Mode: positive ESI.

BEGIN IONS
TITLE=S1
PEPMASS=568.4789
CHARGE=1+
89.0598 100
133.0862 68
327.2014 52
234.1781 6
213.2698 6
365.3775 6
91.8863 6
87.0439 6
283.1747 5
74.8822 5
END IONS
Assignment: C30H66NO8+; most likely C30H62O8 as [M+NH4]+. No structure assigned. Confidence 0.87. It comes off at 709 s.
Chance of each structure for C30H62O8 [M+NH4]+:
  0.43 CCCCCCCCCCCCCCCCOCCOCCOCCOCCOCCOCCOCCO
  0.04 CCCCCCCCC(CCCCCC)COCCOCCOCCOCCOCCOCCOCCO
  0.53 something else
Fragment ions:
  87.0439 C4H7O2+
  283.1747 C12H27O7+
  327.2014 C14H31O8+

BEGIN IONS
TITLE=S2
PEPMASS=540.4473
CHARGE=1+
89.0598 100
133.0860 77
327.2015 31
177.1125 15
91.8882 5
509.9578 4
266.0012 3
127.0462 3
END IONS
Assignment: Tentatively CCCCCCCCCCCCCCOCCOCCOCCOCCOCCOCCOCCO or a related isomer (C28H58O8, [M+NH4]+). Likely class: Organooxygen compounds. Confidence 0.60. It comes off at 709 s.
Chance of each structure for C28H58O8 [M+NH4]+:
  0.60 CCCCCCCCCCCCCCOCCOCCOCCOCCOCCOCCOCCO
  0.40 something else
Fragment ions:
  327.2015 C14H31O8+

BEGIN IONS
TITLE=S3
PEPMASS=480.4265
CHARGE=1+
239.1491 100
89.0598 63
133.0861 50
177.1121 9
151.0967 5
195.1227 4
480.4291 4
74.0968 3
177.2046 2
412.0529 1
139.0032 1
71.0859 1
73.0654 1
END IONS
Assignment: Tentatively 2-[2-[2-[2-(2-hexadecoxyethoxy)ethoxy]ethoxy]ethoxy]ethanol, CCCCCCCCCCCCCCCCOCCOCCOCCOCCOCCO or a related isomer (C26H54O6, [M+NH4]+). Likely class: Organooxygen compounds. Confidence 0.55. It comes off at 711 s.
Chance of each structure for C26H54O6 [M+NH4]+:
  0.55 2-[2-[2-[2-(2-hexadecoxyethoxy)ethoxy]ethoxy]ethoxy]ethanol, CCCCCCCCCCCCCCCCOCCOCCOCCOCCOCCO
  0.04 CCCCCCCCCCCCCCC(C)OCCOCCOCCOCCOCCO (in silico)
  0.41 something else
Fragment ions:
  151.0967 C6H15O4+
  239.1491 C10H23O6+
  480.4291 C26H58NO6+ (precursor)

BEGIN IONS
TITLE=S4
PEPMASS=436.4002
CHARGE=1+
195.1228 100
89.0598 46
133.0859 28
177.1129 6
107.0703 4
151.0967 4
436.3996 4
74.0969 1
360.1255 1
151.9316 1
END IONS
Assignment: Tentatively 2-[2-[2-(2-hexadecoxyethoxy)ethoxy]ethoxy]ethanol, CCCCCCCCCCCCCCCCOCCOCCOCCOCCO or a related isomer (C24H50O5, [M+NH4]+). Likely class: Organooxygen compounds. Confidence 0.52. It comes off at 712 s.
Chance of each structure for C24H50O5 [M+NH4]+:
  0.52 2-[2-[2-(2-hexadecoxyethoxy)ethoxy]ethoxy]ethanol, CCCCCCCCCCCCCCCCOCCOCCOCCOCCO
  0.48 something else
Fragment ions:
  107.0703 C4H11O3+
  151.0967 C6H15O4+
  195.1228 C8H19O5+
  436.3996 C24H54NO5+ (precursor)

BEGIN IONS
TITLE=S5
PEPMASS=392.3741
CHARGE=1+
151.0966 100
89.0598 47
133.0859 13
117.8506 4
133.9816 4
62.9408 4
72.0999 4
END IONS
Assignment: By mass alone: 151.0966 C6H15O4+, 133.0859 C6H13O3+, 89.0598 C4H9O2+. Often a marker: 89.0598 (polyethylene glycol unit); isomers are possible. Formula: undetermined. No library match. It comes off at 715 s.

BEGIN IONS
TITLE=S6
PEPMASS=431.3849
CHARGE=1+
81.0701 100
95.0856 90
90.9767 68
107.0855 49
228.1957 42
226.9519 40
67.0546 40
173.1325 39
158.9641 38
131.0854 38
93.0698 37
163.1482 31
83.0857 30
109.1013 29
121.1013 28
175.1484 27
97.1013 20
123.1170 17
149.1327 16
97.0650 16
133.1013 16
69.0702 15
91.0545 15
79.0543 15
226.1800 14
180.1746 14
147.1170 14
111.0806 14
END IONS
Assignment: By mass alone: 173.1325 C13H17+, 163.1482 C12H19+, 149.1327 C11H17+, 147.1170 C11H15+, 133.1013 C10H13+, 131.0854 C10H11+, 123.1170 C9H15+, 121.1013 C9H13+, 111.0806 C7H11O+, 109.1013 C8H13+, 107.0855 C8H11+, 97.1013 C7H13+, 97.0650 C6H9O+, 95.0856 C7H11+, 93.0698 C7H9+, 91.0545 C7H7+, 83.0857 C6H11+, 81.0701 C6H9+, 79.0543 C6H7+, 69.0702 C5H9+, 67.0546 C5H7+. Often a marker: 91.0545 (benzyl or tropylium); isomers are possible. Formula: undetermined. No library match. It comes off at 721 s.

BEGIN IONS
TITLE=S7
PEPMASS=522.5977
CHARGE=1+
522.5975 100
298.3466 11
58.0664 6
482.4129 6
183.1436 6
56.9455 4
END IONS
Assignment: The ion is C36H76N+. It comes off at 722 s.

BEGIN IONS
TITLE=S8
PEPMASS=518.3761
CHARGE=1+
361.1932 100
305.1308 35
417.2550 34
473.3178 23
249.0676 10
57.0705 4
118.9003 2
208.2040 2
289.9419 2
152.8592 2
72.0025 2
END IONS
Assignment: Losses from the precursor: C2H7N to 473.3178. Tentative formulas, best first: C31H53NO3P+ 0.23. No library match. It comes off at 747 s.

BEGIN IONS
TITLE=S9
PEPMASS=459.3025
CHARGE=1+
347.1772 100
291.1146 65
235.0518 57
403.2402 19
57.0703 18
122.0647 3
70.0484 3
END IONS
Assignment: C28H44O3P+; most likely C28H43O3P as [M+H]+. No structure assigned. Likely class: Benzene and substituted derivatives. Confidence 0.89. It comes off at 751 s.
Chance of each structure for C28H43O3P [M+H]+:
  0.49 bis(2,4-ditert-butylphenyl) hydrogen phosphite, CC(C)(C)c1ccc(OP(O)Oc2ccc(C(C)(C)C)cc2C(C)(C)C)c(C(C)(C)C)c1
  0.03 bis(3,5-ditert-butylphenyl) hydrogen phosphite, CC(C)(C)c1cc(OP(O)Oc2cc(C(C)(C)C)cc(C(C)(C)C)c2)cc(C(C)(C)C)c1
  0.03 bis(3,4-ditert-butylphenyl) hydrogen phosphite, CC(C)(C)c1ccc(OP(O)Oc2ccc(C(C)(C)C)c(C(C)(C)C)c2)cc1C(C)(C)C
  0.45 something else
Fragment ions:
  57.0703 C4H9+
  235.0518 C12H12O3P+
  291.1146 C16H20O3P+
  347.1772 C20H28O3P+
  403.2402 C24H36O3P+

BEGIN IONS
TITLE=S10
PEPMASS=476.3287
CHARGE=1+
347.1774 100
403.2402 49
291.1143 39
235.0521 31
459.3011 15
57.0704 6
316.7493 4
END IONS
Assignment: Tentatively bis(2,4-ditert-butylphenyl) hydrogen phosphite, CC(C)(C)c1ccc(OP(O)Oc2ccc(C(C)(C)C)cc2C(C)(C)C)c(C(C)(C)C)c1 (C28H43O3P, [M+NH4]+). Likely class: Benzene and substituted derivatives. Confidence 0.57. It comes off at 752 s.
Chance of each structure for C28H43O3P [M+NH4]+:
  0.57 bis(2,4-ditert-butylphenyl) hydrogen phosphite, CC(C)(C)c1ccc(OP(O)Oc2ccc(C(C)(C)C)cc2C(C)(C)C)c(C(C)(C)C)c1
  0.43 something else
Fragment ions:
  57.0704 C4H9+
  235.0521 C12H12O3P+
  291.1143 C16H20O3P+
  347.1774 C20H28O3P+
  403.2402 C24H36O3P+

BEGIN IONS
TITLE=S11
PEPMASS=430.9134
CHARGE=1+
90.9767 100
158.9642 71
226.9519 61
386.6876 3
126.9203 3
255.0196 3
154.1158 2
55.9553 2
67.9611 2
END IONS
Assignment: Likely salt cluster ion: C6H6O12Na7+. Confidence 0.84. It comes off at 761 s.

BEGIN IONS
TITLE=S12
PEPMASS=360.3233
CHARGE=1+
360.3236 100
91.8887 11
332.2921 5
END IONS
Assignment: The ion is C22H43NNaO+. This ion alone may not settle the call. It comes off at 766 s.

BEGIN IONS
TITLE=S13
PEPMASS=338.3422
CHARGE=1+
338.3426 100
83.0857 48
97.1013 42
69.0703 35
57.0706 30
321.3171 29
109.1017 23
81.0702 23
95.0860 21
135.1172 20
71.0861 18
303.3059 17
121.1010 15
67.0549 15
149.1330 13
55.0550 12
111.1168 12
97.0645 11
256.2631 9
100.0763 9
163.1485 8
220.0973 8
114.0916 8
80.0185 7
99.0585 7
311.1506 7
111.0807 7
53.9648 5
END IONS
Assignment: Tentatively the lipid FA 22:1 amide (C22H43NO, [M+H]+). Confidence 0.56. It comes off at 799 s.
Fragment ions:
  55.0550 C4H7+
  57.0706 C4H9+
  67.0549 C5H7+
  69.0703 C5H9+
  71.0861 C5H11+
  81.0702 C6H9+
  83.0857 C6H11+
  95.0860 C7H11+
  97.0645 C6H9O+
  97.1013 C7H13+
  100.0763 C5H10NO+
  109.1017 C8H13+
  111.0807 C7H11O+
  111.1168 C8H15+
  114.0916 C6H12NO+
  121.1010 C9H13+
  135.1172 C10H15+
  149.1330 C11H17+
  163.1485 C12H19+
  256.2631 C16H34NO+
  338.3426 C22H44NO+ (precursor)

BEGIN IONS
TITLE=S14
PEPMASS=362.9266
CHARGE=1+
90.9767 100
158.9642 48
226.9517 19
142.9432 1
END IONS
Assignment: Likely inorganic or metal-containing ion. Confidence 0.80. It comes off at 833 s.

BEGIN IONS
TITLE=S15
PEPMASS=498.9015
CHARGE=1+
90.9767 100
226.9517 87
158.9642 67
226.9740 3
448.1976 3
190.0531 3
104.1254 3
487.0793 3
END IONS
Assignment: Likely salt cluster ion: C7H3O10F6Na6+. Confidence 0.96. It comes off at 834 s.

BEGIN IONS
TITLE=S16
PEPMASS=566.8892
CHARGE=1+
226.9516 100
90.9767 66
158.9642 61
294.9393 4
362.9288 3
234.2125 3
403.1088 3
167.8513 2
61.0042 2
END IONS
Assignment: Likely inorganic or metal-containing ion. Confidence 0.80. It comes off at 834 s.

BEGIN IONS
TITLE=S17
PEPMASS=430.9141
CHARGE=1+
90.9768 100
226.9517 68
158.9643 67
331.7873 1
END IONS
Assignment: Likely salt cluster ion: C6H6O12Na7+. Confidence 0.84. It comes off at 836 s.

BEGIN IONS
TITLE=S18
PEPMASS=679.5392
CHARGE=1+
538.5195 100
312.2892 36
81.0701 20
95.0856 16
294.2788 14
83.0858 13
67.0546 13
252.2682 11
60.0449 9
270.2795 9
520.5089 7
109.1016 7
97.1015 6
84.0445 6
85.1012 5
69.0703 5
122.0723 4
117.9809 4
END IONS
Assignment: Tentatively the lipid PE-Cer 34:0;O3 (C36H75N2O7P, [M+H]+). Confidence 0.52. It comes off at 837 s.
Fragment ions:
  60.0449 C2H6NO+
  67.0546 C5H7+
  69.0703 C5H9+
  81.0701 C6H9+
  83.0858 C6H11+
  84.0445 C4H6NO+
  85.1012 C6H13+
  95.0856 C7H11+
  97.1015 C7H13+
  109.1016 C8H13+
  252.2682 C17H34N+
  270.2795 C17H36NO+
  294.2788 C19H36NO+
  312.2892 C19H38NO2+
  520.5089 C34H66NO2+
  538.5195 C34H68NO3+

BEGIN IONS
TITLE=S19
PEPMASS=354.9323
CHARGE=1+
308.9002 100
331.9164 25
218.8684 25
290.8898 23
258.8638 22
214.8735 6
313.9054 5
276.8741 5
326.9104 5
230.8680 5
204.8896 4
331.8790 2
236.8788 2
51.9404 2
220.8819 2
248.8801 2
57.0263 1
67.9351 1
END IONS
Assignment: Likely inorganic or metal-containing ion. Confidence 0.80. It comes off at 839 s.

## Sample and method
Species: Bacteroides thetaiotaomicron
Instrument: Q Exactive
Preparation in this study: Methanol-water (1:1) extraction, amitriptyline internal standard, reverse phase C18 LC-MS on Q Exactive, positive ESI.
Sample: extract: methanol-water (1:1); dose: 10 uL; strain: VPI-5482; material: culture supernatant; treatment: phloretin; setting: anaerobic; method: C18 reverse phase, positive ESI, Q Exactive; time: 12 h; medium: diluted BHI
Study: Bacteroides thetaiotaomicron
